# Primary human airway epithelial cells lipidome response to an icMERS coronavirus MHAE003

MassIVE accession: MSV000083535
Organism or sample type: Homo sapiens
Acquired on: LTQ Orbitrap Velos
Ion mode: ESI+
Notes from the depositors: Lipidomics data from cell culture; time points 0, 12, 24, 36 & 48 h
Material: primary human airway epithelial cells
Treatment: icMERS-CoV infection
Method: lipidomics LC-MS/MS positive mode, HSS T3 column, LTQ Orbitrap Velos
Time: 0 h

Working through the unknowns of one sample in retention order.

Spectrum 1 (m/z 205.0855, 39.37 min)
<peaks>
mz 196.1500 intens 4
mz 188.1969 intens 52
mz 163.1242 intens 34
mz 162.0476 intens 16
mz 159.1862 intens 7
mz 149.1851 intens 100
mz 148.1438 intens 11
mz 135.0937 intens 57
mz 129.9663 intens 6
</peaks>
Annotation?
The ion is C12H13O3+. A better scan would help confirm this. Much of the strong signal is not assigned to this ion.

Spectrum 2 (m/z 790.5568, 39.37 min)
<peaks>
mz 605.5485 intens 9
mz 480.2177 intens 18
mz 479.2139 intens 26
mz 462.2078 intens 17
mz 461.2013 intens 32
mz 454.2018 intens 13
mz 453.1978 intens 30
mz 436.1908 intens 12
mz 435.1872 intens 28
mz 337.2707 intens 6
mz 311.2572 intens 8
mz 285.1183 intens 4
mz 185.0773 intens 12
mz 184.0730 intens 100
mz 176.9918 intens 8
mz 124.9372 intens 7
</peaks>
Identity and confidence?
Ion C42H81NO10P+, likely [M+H]+ of C42H80NO10P; structure open.

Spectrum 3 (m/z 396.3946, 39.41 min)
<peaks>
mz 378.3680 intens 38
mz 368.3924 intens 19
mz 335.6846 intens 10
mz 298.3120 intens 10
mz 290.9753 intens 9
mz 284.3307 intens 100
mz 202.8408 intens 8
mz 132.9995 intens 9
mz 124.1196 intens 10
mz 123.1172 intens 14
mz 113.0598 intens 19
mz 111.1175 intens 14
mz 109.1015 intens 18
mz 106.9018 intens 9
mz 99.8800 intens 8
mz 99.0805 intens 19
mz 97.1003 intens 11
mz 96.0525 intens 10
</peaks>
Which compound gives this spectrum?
Fragments with one fitting formula: 123.1172 C9H15+, 113.0598 C6H9O2+, 111.1175 C8H15+, 109.1015 C8H13+, 99.0805 C6H11O+, 97.1003 C7H13+. No formula scored well. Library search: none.

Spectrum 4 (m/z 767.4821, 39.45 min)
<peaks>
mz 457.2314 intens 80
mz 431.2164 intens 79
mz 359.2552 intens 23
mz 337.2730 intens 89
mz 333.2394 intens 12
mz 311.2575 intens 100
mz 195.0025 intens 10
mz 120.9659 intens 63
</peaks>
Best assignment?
Best ion formula, uncertain: C40H73NaO10P+.
Fragment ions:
457.2314 C21H39NaO7P+
359.2552 C21H36NaO3+
333.2394 C19H34NaO3+
311.2575 C19H35O3+
195.0025 C3H9NaO6P+

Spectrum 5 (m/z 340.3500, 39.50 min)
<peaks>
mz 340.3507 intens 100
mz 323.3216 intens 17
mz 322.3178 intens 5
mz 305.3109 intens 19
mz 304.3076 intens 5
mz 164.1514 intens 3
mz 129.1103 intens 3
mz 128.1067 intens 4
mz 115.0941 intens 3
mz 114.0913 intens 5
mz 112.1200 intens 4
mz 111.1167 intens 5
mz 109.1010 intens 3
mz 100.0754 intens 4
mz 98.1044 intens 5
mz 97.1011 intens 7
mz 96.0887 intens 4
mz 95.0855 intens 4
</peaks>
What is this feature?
Fragments with one fitting formula: 111.1167 C8H15+, 109.1010 C8H13+, 97.1011 C7H13+, 95.0855 C7H11+. No formula scored well. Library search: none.

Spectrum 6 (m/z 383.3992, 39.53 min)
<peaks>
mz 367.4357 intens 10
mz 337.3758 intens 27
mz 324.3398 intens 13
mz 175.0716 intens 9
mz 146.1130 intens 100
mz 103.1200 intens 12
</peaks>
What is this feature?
The ion is C24H51N2O+. A better scan would help confirm this. Much of the strong signal is not assigned to this ion.

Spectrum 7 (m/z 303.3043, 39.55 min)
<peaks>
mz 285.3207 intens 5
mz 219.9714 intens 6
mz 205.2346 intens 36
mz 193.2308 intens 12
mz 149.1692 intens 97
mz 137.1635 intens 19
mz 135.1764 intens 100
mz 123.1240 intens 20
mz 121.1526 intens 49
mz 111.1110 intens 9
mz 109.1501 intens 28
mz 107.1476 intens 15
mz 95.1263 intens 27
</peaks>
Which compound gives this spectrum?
The ion is C22H39+. A better scan would help confirm this. Much of the strong signal is not assigned to this ion.

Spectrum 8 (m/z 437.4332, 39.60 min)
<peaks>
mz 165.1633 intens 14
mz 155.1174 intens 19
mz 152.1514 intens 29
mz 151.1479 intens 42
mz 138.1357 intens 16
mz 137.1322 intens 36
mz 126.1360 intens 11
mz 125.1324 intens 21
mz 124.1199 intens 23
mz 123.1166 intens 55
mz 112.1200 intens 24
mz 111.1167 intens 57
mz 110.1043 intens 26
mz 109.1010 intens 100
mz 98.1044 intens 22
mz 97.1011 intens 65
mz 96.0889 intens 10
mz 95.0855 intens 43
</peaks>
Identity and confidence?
Best ion formula, uncertain: C29H57O2+. (p = 0.77).
Fragment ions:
165.1633 C12H21+
151.1479 C11H19+
137.1322 C10H17+
125.1324 C9H17+
123.1166 C9H15+
111.1167 C8H15+
109.1010 C8H13+
97.1011 C7H13+
95.0855 C7H11+

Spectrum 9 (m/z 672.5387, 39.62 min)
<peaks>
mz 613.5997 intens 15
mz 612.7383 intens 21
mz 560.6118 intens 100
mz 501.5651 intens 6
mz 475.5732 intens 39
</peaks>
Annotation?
Reads as inorganic or metal-containing ion. A better scan would help confirm this. (p = 0.78)

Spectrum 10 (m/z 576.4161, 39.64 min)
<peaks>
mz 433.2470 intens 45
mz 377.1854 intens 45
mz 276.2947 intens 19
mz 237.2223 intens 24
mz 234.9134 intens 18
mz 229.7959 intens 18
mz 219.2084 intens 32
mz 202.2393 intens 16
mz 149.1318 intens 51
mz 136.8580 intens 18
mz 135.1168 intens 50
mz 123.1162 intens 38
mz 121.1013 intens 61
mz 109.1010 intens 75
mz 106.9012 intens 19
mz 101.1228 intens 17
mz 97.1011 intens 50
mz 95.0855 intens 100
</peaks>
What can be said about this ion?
Fragments with one fitting formula: 149.1318 C11H17+, 135.1168 C10H15+, 123.1162 C9H15+, 121.1013 C9H13+, 109.1010 C8H13+, 97.1011 C7H13+, 95.0855 C7H11+. No formula scored well. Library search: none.

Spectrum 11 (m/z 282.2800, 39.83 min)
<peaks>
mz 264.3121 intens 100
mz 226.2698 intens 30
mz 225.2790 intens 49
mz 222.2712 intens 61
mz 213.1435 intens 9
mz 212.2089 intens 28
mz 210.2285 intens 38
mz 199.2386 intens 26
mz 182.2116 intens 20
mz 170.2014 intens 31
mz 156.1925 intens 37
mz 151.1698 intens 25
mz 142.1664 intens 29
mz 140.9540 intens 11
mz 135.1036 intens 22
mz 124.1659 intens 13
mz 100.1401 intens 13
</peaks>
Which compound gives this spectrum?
Best ion formula, uncertain: C18H36NO+. A better scan would help confirm this. Much of the strong signal is not assigned to this ion.

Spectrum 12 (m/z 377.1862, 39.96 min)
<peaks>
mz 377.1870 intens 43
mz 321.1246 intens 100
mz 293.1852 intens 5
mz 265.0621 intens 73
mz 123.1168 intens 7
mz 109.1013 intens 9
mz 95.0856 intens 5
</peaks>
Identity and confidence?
Best ion formula, uncertain: C21H30O4P+. (p = 0.65).
Fragment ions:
377.1870 precursor
321.1246 C17H22O4P+ (C4H8 lost)
265.0621 C13H14O4P+
123.1168 C9H15+
109.1013 C8H13+
95.0856 C7H11+
Possible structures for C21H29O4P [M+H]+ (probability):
bis(4-tert-butylphenyl) methyl phosphate, COP(=O)(Oc1ccc(C(C)(C)C)cc1)Oc1ccc(C(C)(C)C)cc1 (0.12)
bis(2-tert-butylphenyl) methyl phosphate, COP(=O)(Oc1ccccc1C(C)(C)C)Oc1ccccc1C(C)(C)C (0.04)
something else (0.84)

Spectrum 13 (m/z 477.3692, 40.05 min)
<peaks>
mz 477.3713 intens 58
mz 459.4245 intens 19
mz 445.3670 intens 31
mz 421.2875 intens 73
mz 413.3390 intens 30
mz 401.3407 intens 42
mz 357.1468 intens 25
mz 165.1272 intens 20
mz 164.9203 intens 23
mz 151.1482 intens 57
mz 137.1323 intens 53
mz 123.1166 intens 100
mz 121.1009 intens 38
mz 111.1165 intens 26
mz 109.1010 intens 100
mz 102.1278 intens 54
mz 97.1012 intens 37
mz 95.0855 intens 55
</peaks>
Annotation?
Fragments with one fitting formula: 151.1482 C11H19+, 137.1323 C10H17+, 123.1166 C9H15+, 121.1009 C9H13+, 111.1165 C8H15+, 109.1010 C8H13+, 102.1278 C6H16N+, 97.1012 C7H13+, 95.0855 C7H11+. No formula scored well. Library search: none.

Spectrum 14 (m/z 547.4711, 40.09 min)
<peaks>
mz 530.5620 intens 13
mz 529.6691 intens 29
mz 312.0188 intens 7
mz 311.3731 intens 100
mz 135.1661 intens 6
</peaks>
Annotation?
The ion is C35H63O4+. A better scan would help confirm this. Much of the strong signal is not assigned to this ion.

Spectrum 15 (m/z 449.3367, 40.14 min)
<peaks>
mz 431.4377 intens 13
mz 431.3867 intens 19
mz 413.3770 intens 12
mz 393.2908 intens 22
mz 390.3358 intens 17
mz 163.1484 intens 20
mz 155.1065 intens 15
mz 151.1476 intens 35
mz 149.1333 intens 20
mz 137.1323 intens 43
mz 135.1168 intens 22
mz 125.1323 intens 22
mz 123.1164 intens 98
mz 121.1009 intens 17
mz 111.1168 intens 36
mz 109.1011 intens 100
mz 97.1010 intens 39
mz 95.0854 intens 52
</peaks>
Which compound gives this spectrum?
Candidate ion formulas, none certain: C26H45N2O4+ 0.64. Top candidate: [M+H]+ of C26H44N2O4. Assuming C26H45N2O4+: fragments: 390.3358 C25H44NO2+, 163.1484 C12H19+, 155.1065 C9H15O2+, 151.1476 C11H19+, 149.1333 C11H17+, 137.1323 C10H17+, 135.1168 C10H15+, 125.1323 C9H17+, 123.1164 C9H15+, 121.1009 C9H13+, 111.1168 C8H15+, 109.1011 C8H13+, 97.1010 C7H13+, 95.0854 C7H11+. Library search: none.

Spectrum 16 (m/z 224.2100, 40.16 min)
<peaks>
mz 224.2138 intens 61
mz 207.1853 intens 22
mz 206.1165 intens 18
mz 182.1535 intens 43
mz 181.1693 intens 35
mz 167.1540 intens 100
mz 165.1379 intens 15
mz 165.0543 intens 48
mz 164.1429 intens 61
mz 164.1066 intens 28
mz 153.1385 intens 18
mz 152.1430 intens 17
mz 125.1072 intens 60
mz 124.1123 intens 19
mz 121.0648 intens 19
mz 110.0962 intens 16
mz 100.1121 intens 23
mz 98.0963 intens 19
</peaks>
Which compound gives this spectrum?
Precursor loses C3H9N to 165.1379. Fragments with one fitting formula: 167.1540 C10H19N2+, 165.1379 C10H17N2+, 164.1429 C11H18N+, 153.1385 C9H17N2+, 152.1430 C10H18N+, 125.1072 C7H13N2+, 110.0962 C7H12N+, 100.1121 C6H14N+. No formula scored well. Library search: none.

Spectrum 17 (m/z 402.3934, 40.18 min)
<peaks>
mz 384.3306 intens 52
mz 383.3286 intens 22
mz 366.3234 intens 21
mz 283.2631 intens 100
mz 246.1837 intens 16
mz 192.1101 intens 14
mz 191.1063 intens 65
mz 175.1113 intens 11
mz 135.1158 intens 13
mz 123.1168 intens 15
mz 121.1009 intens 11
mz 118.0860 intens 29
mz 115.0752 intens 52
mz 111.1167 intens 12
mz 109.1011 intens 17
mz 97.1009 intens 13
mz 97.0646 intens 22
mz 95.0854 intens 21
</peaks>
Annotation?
Best ion formula, uncertain: C24H52NO3+. A better scan would help confirm this.

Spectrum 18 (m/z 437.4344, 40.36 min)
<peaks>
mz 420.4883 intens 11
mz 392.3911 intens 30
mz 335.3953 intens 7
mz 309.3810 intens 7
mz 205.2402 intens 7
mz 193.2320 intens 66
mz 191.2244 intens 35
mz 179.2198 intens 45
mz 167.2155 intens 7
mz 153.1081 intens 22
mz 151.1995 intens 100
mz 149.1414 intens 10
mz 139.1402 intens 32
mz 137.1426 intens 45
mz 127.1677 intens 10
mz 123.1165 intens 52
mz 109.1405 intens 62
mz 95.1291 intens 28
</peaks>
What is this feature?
The ion is C29H57O2+. A better scan would help confirm this. Much of the strong signal is not assigned to this ion.

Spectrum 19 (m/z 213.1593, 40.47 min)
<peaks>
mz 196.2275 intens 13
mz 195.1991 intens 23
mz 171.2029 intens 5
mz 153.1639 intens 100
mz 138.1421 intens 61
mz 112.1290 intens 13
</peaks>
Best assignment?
The ion is C11H21N2O2+. A better scan would help confirm this. Much of the strong signal is not assigned to this ion.

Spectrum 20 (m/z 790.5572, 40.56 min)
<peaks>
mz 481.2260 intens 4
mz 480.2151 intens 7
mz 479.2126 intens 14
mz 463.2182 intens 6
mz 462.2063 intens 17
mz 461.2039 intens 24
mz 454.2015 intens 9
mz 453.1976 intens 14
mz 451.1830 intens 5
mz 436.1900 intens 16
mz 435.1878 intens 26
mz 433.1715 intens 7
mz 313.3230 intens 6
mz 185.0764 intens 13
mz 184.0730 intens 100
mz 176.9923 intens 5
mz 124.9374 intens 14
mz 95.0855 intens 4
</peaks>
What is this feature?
Ion C42H81NO10P+, likely [M+H]+ of C42H80NO10P; structure open.

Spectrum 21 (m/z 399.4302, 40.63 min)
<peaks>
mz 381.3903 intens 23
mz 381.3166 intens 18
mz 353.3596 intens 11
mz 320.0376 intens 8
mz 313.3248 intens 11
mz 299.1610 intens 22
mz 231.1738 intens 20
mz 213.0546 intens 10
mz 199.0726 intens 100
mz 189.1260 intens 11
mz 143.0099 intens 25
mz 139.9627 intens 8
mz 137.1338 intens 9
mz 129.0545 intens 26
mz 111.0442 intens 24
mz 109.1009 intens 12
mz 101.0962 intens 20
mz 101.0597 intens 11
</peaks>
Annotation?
Fragments with one fitting formula: 111.0442 C6H7O2+, 109.1009 C8H13+, 101.0962 C6H13O+. No formula scored well. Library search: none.

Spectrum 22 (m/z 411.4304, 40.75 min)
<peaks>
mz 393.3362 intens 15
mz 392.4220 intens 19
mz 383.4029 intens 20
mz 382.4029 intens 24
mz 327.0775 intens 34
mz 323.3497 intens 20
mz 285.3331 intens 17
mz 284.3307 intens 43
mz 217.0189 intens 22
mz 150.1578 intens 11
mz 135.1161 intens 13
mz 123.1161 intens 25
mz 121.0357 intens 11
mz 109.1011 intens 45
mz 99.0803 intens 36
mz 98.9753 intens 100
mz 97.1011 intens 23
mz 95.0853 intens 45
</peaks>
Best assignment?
Fragments with one fitting formula: 135.1161 C10H15+, 123.1161 C9H15+, 109.1011 C8H13+, 97.1011 C7H13+, 95.0853 C7H11+. No formula scored well. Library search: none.

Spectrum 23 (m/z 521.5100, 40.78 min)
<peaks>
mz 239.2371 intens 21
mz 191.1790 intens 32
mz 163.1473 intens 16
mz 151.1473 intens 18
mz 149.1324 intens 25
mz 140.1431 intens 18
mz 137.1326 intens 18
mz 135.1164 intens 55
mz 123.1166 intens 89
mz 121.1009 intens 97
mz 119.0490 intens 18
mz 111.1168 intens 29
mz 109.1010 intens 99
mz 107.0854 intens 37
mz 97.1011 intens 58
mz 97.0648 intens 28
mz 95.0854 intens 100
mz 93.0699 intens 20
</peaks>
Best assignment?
Fragments with one fitting formula: 163.1473 C12H19+, 151.1473 C11H19+, 149.1324 C11H17+, 140.1431 C9H18N+, 137.1326 C10H17+, 135.1164 C10H15+, 123.1166 C9H15+, 121.1009 C9H13+, 111.1168 C8H15+, 109.1010 C8H13+, 107.0854 C8H11+, 97.1011 C7H13+, 95.0854 C7H11+, 93.0699 C7H9+. No formula scored well. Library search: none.

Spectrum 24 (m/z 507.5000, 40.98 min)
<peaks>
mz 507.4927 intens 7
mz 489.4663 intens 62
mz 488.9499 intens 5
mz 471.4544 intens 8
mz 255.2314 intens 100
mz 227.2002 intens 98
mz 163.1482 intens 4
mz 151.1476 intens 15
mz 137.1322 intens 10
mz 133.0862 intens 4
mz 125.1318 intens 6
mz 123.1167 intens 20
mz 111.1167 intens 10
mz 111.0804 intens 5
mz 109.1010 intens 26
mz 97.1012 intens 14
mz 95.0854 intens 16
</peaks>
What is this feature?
Fragments with one fitting formula: 151.1476 C11H19+, 137.1322 C10H17+, 125.1318 C9H17+, 123.1167 C9H15+, 111.1167 C8H15+, 109.1010 C8H13+, 97.1012 C7H13+, 95.0854 C7H11+. No formula scored well. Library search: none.

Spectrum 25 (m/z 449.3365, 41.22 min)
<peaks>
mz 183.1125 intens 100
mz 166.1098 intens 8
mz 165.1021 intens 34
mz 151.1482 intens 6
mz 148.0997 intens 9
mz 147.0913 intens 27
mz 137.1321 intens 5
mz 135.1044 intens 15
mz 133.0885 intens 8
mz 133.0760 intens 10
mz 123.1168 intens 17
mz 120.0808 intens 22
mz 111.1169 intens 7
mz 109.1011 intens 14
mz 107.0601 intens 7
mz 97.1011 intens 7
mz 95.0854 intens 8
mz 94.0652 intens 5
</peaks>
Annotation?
Candidate ion formulas, none certain: C26H45N2O4+ 0.63. Top candidate: [M+H]+ of C26H44N2O4. Assuming C26H45N2O4+: assigned ions: 183.1125 C9H15N2O2+, 165.1021 C9H13N2O+, 151.1482 C11H19+, 147.0913 C9H11N2+, 137.1321 C10H17+, 133.0760 C8H9N2+, 123.1168 C9H15+, 120.0808 C8H10N+, 111.1169 C8H15+, 109.1011 C8H13+, 107.0601 C6H7N2+, 97.1011 C7H13+, 95.0854 C7H11+, 94.0652 C6H8N+. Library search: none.
